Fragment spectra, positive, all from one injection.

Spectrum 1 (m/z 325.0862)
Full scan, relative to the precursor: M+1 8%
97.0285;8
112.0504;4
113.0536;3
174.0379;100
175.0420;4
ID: Ion formula probably C10H10N10NaO2+. Estimated probability 0.81. Retention time: 1.9 min. CE 30.
Peak assignments: 174.0379: C5H5N5NaO+

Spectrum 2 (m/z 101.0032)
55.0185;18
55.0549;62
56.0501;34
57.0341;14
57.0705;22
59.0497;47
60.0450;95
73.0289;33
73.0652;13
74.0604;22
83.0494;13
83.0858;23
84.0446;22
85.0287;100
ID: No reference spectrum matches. No confident formula. The spectrum may be mixed. Retention time: 1.9 min. CE 30.

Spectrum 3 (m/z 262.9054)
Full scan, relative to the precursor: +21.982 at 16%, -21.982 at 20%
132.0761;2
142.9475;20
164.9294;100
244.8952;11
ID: Reads as inorganic or metal-containing ion. Estimated probability 0.80. Retention time: 1.9 min. CE 30.

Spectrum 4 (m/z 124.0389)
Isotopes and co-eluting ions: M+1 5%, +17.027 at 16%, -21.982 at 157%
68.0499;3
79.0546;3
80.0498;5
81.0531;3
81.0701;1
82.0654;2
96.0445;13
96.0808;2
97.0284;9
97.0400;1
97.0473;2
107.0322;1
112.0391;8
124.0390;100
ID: Ion formula probably C6H6NO2+. Estimated probability 0.61. Retention time: 1.9 min. CE 30.
Peak assignments: 68.0499: C4H6N+ | 80.0498: C5H6N+ | 96.0445: C5H6NO+ | 97.0284: C5H5O2+ | 124.0390: C6H6NO2+ (precursor)

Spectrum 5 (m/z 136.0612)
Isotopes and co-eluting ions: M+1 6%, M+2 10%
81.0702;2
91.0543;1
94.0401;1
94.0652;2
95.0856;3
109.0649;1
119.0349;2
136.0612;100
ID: The ion is C5H6N5+. Retention time: 1.9 min. CE 30.

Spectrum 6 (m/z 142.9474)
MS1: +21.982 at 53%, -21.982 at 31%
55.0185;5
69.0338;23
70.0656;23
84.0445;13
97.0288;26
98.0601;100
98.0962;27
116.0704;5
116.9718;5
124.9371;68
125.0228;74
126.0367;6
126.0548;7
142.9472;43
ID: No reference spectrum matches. No confident formula. Neutral losses: H2O to 124.9371. Retention time: 1.9 min. CE 30.

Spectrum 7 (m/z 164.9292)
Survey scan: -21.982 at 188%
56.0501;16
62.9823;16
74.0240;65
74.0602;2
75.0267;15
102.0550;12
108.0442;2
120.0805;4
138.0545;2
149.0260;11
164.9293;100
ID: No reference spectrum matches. No confident formula. Retention time: 1.9 min. CE 30.

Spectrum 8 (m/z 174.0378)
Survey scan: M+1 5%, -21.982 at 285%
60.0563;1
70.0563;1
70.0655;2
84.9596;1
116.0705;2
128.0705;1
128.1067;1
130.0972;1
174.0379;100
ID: The ion is C5H5N5NaO+. This ion alone may not settle the call. Retention time: 1.9 min. CE 30.

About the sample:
Source: Homo sapiens
Run details: method: positive mode, HSS T3 reversed phase; genotype: SIRT3 knockdown (shSIRT3); treatment: nicotinamide 10 mM for 6 h, then pyruvate deprivation; material: colorectal cancer cells; strain: RKO; time: 72 h pyruvate deprivation
Dataset: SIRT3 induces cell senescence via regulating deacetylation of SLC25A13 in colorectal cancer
